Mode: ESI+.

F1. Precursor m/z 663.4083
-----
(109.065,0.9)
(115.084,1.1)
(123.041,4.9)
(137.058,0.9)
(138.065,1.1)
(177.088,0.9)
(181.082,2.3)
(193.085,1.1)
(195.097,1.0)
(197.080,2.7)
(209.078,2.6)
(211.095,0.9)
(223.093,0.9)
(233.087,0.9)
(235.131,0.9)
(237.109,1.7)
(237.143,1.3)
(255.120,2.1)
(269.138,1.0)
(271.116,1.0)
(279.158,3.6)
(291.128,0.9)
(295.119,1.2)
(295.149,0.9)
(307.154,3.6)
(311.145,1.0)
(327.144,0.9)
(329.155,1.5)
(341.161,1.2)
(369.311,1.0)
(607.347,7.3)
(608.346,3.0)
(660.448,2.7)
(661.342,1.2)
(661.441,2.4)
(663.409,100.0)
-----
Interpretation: Likely formula C35H60O10 ([M+Na]+, ion C35H60NaO10+). This scan alone may not settle the call. Estimated probability 0.72. Observed at 409 s.
Peaks: 663.409 precursor; 327.144 C16H23O7+; 307.154 C17H23O5+; 295.149 C23H19+; 279.158 C16H23O4+; 271.116 C13H19O6+; 269.138 C14H21O5+; 255.120 C11H20NaO5+; 237.109 C11H18NaO4+; 235.131 C12H20NaO3+; 211.095 C11H15O4+; 209.078 C9H14NaO4+; 197.080 C10H13O4+; 193.085 C11H13O3+; 177.088 C9H14NaO2+; 137.058 C6H10NaO2+; 109.065 C7H9O+

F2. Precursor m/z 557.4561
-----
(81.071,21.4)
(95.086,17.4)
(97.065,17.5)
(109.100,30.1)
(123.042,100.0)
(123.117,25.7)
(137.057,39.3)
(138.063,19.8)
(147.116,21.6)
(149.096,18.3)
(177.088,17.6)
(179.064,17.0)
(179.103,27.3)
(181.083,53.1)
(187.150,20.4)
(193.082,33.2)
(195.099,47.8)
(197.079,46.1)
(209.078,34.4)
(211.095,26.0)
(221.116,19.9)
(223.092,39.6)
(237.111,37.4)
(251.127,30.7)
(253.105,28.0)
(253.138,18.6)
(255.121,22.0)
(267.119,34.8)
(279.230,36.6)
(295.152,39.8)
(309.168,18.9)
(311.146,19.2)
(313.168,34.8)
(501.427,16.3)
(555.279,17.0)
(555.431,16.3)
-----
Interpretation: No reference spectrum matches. No confident formula. By mass alone: 149.096 C10H13O+, 147.116 C11H15+, 123.117 C9H15+, 97.065 C6H9O+. Observed at 410 s.

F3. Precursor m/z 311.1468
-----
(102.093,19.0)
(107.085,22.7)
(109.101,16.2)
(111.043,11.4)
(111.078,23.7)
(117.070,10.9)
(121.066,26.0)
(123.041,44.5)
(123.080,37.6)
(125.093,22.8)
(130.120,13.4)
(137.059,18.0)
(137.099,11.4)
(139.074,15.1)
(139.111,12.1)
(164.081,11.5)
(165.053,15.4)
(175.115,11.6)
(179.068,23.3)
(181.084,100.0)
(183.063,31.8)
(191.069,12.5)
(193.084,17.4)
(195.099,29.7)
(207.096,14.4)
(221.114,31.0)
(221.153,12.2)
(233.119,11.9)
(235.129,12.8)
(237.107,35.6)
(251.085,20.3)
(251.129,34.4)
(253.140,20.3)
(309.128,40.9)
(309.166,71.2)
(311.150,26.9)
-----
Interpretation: Likely formula C14H24O6 ([M+Na]+, ion C14H24NaO6+). This scan alone may not settle the call. Estimated probability 0.81. Observed at 414 s.
Peaks: 311.150 precursor; 253.140 C12H22NaO4+ (C2H2O2 lost); 235.129 C12H20NaO3+ (C2H4O3 lost); 221.114 C11H18NaO3+ (C3H6O3 lost); 195.099 C9H16NaO3+; 193.084 C9H14NaO3+; 183.063 C7H12NaO4+; 181.084 C8H14NaO3+; 179.068 C8H12NaO3+; 165.053 C7H10NaO3+; 139.111 C9H15O+; 137.059 C8H9O2+; 125.093 C6H14NaO+; 123.080 C8H11O+; 121.066 C8H9O+; 117.070 C9H9+; 111.078 C5H12NaO+; 109.101 C8H13+; 107.085 C8H11+

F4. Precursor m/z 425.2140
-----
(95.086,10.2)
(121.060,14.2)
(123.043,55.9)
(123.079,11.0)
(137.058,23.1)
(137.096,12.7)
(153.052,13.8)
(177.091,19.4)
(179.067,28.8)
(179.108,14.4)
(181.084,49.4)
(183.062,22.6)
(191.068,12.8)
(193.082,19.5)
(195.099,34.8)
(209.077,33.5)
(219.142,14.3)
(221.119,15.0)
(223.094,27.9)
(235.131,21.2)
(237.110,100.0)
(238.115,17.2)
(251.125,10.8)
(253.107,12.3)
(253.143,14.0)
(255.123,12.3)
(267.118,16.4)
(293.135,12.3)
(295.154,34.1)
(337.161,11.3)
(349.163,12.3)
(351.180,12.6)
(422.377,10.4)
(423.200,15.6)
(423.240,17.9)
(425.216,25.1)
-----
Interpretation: Likely formula C20H34O8 ([M+Na]+, ion C20H34NaO8+). Estimated probability 0.88. Observed at 414 s.
Peaks: 425.216 precursor; 351.180 C19H27O6+ (CH7NaO2 lost); 337.161 C16H26NaO6+ (C4H8O2 lost); 295.154 C16H23O5+; 293.135 C14H22NaO5+; 255.123 C13H19O5+; 253.143 C14H21O4+; 253.107 C13H17O5+; 251.125 C12H20NaO4+; 237.110 C11H18NaO4+; 235.131 C12H20NaO3+; 223.094 C10H16NaO4+; 195.099 C9H16NaO3+; 191.068 C9H12NaO3+; 183.062 C7H12NaO4+; 181.084 C8H14NaO3+; 179.067 C8H12NaO3+; 177.091 C11H13O2+; 153.052 C6H10NaO3+; 137.096 C9H13O+; 137.058 C6H10NaO2+; 95.086 C7H11+

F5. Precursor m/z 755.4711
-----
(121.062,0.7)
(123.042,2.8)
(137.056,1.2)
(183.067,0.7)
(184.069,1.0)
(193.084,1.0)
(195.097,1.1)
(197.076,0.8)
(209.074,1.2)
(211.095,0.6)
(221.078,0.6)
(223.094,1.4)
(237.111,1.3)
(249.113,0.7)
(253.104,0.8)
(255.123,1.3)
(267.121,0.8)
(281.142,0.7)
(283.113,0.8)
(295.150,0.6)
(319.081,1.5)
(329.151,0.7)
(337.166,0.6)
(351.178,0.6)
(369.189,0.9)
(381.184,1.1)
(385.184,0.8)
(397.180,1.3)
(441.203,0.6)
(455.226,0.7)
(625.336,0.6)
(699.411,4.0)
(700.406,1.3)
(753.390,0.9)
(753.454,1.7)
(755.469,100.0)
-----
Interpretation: Ion formula probably C42H68NaO10+. Estimated probability 0.57. Observed at 417 s.
Peaks: 755.469 precursor; 625.336 C34H50NaO9+; 397.180 C27H25O3+; 385.184 C17H30NaO8+; 381.184 C27H25O2+; 369.189 C19H29O7+; 351.178 C17H28NaO6+; 337.166 C18H25O6+; 319.081 C16H15O7+; 295.150 C14H24NaO5+; 255.123 C13H19O5+; 253.104 C11H18NaO5+; 223.094 C10H16NaO4+; 221.078 C10H14NaO4+; 211.095 C9H16NaO4+; 193.084 C9H14NaO3+; 137.056 C6H10NaO2+; 121.062 C6H10NaO+

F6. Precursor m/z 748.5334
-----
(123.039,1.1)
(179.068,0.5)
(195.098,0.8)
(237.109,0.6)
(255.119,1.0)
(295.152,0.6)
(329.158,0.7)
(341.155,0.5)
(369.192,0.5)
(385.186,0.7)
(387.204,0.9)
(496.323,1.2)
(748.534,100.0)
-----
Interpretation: Likely the lipid HexCer 35:3;O3 (C41H75NO9, [M+Na]+). This ion alone may not settle the call. Estimated probability 0.84. Observed at 419 s.
Peaks: 748.534 precursor; 496.323 C25H47NNaO7+; 387.204 C22H29NO5+•; 385.186 C19H29O8+; 369.192 C22H27NO4+•; 329.158 C16H25O7+; 295.152 C14H24NaO5+; 255.119 C11H20NaO5+; 237.109 C11H18NaO4+; 179.068 C8H12NaO3+

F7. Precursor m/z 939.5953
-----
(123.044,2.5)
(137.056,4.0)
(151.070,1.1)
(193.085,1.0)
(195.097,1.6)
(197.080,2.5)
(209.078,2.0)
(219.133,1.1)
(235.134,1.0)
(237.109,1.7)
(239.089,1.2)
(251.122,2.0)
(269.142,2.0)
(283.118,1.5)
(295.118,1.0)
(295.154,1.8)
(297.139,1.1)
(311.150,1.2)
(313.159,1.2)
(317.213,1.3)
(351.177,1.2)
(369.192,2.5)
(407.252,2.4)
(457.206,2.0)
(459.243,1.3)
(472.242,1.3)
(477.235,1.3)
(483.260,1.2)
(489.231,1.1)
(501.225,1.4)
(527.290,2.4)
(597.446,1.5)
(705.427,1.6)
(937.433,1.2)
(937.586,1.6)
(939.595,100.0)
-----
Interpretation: Ion formula probably C56H84NaO10+. This ion alone may not settle the call. Observed at 421 s.

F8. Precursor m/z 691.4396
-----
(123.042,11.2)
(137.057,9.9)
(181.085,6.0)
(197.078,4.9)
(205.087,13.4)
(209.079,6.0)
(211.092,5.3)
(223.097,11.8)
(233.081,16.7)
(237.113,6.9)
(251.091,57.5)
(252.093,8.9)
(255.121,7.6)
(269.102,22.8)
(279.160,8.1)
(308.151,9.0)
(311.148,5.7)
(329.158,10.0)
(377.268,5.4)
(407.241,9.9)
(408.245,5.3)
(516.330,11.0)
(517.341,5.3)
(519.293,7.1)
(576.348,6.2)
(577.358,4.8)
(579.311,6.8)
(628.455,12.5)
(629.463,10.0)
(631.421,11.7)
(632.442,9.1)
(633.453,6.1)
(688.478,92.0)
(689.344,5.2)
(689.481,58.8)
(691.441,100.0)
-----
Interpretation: Likely formula C37H64O10 ([M+Na]+, ion C37H64NaO10+). Observed at 425 s.

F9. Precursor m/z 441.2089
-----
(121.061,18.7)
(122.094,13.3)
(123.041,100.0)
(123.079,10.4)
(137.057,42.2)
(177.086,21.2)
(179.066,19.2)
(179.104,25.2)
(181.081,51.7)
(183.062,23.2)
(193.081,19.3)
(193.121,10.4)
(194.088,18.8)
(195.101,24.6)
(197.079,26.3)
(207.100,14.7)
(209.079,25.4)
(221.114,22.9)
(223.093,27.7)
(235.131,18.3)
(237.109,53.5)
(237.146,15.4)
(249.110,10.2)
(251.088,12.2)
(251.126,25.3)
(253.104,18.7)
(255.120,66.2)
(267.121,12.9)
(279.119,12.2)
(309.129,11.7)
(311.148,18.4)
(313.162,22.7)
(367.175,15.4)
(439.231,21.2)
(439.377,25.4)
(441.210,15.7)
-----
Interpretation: Likely formula C20H34O9 ([M+Na]+, ion C20H34NaO9+). This scan alone may not settle the call. Estimated probability 0.80. Observed at 436 s.
Peaks: 441.210 precursor; 367.175 C19H27O7+ (CH7NaO2 lost); 313.162 C14H26NaO6+; 311.148 C16H23O6+; 279.119 C13H20NaO5+; 255.120 C11H20NaO5+; 253.104 C11H18NaO5+; 251.126 C12H20NaO4+; 249.110 C12H18NaO4+; 237.146 C12H22NaO3+; 237.109 C11H18NaO4+; 235.131 C12H20NaO3+; 223.093 C10H16NaO4+; 221.114 C11H18NaO3+; 207.100 C10H16NaO3+; 197.079 C8H14NaO4+; 195.101 C11H15O3+; 183.062 C7H12NaO4+; 179.104 C9H16NaO2+; 137.057 C6H10NaO2+

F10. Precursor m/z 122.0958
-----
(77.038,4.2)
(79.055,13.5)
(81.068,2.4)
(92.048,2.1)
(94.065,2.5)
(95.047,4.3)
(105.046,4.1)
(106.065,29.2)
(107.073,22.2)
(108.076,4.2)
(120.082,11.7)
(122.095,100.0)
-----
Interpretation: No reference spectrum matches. No confident formula. Losses from the precursor: C2H7N to 77.038. By mass alone: 106.065 C7H8N+, 94.065 C6H8N+, 77.038 C6H5+. Observed at 436 s.

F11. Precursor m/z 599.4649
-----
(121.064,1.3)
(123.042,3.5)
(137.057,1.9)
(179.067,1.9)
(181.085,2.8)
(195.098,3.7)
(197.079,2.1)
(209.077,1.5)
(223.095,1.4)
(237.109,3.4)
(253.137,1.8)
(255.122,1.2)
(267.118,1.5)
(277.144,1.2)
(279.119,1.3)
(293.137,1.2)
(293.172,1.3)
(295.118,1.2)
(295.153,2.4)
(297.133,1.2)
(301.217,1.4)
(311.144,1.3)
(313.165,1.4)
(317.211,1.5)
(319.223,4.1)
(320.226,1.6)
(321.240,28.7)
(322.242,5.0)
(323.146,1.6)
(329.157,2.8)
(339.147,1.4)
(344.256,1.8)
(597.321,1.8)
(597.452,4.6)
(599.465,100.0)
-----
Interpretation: Likely formula C36H64O5 ([M+Na]+, ion C36H64NaO5+). This scan alone may not settle the call. Estimated probability 0.71. Observed at 443 s.
Peaks: 599.465 precursor; 321.240 C18H34NaO3+; 317.211 C20H29O3+; 295.153 C16H23O5+; 293.172 C15H26NaO4+; 279.119 C13H20NaO5+; 277.144 C16H21O4+; 255.122 C13H19O5+; 237.109 C11H18NaO4+; 223.095 C10H16NaO4+; 209.077 C9H14NaO4+; 197.079 C8H14NaO4+; 181.085 C10H13O3+; 179.067 C8H12NaO3+; 137.057 C6H10NaO2+; 121.064 C8H9O+

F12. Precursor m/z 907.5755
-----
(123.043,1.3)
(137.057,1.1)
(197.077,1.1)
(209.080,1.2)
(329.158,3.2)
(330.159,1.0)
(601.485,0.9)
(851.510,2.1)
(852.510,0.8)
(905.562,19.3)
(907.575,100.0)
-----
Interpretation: Ion formula probably C48H84NaO14+. This scan alone may not settle the call. Observed at 443 s.

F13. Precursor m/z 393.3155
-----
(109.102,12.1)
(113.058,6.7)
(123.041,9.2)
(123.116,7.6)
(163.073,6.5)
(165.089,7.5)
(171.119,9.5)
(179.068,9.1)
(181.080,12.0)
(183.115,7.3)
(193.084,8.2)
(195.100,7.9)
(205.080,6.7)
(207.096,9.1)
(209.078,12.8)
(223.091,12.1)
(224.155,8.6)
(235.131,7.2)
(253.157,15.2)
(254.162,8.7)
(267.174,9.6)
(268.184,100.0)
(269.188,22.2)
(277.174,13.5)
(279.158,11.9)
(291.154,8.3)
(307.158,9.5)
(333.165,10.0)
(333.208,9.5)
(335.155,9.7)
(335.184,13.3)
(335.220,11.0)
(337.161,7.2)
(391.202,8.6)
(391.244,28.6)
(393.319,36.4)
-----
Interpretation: Ion formula probably C28H41O+. This scan alone may not settle the call. Observed at 445 s.

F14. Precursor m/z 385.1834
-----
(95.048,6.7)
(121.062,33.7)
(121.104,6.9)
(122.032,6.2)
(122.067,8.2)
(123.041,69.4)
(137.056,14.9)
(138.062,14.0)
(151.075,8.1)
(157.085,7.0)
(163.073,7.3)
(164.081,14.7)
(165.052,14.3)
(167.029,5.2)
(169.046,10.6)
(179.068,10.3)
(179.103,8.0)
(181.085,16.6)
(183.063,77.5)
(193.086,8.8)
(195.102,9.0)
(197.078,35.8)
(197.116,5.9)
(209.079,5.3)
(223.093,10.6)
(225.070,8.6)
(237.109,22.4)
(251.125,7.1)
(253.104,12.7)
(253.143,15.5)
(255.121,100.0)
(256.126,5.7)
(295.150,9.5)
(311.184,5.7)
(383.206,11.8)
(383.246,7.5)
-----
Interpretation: Ion formula probably C17H30NaO8+. Estimated probability 0.60. Observed at 449 s.
Peaks: 311.184 C15H28NaO5+ (C2H2O3 lost); 295.150 C14H24NaO5+ (C3H6O3 lost); 255.121 C11H20NaO5+; 253.143 C14H21O4+; 253.104 C11H18NaO5+; 251.125 C12H20NaO4+; 237.109 C11H18NaO4+; 209.079 C9H14NaO4+; 197.116 C11H17O3+; 197.078 C8H14NaO4+; 195.102 C11H15O3+; 193.086 C11H13O3+; 183.063 C7H12NaO4+; 181.085 C10H13O3+; 179.068 C8H12NaO3+; 169.046 C6H10NaO4+; 165.052 C7H10NaO3+; 163.073 C8H12NaO2+; 157.085 C8H13O3+; 151.075 C9H11O2+; 121.062 C6H10NaO+

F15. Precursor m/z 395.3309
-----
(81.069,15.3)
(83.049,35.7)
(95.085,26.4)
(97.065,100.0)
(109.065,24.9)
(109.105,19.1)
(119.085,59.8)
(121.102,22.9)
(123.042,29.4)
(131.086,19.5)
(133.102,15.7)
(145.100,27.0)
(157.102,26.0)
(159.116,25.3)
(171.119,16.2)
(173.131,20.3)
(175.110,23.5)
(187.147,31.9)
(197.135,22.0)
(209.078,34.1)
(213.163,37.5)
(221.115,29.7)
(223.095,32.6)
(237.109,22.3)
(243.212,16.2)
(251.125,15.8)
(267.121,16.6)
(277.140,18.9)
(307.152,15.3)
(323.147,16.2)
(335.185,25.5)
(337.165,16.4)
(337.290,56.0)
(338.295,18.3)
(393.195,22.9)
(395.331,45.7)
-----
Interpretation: Ion formula probably C28H43O+. Observed at 449 s.

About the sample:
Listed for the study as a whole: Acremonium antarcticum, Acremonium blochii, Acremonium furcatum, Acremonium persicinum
MS platform: impact HD
Preparation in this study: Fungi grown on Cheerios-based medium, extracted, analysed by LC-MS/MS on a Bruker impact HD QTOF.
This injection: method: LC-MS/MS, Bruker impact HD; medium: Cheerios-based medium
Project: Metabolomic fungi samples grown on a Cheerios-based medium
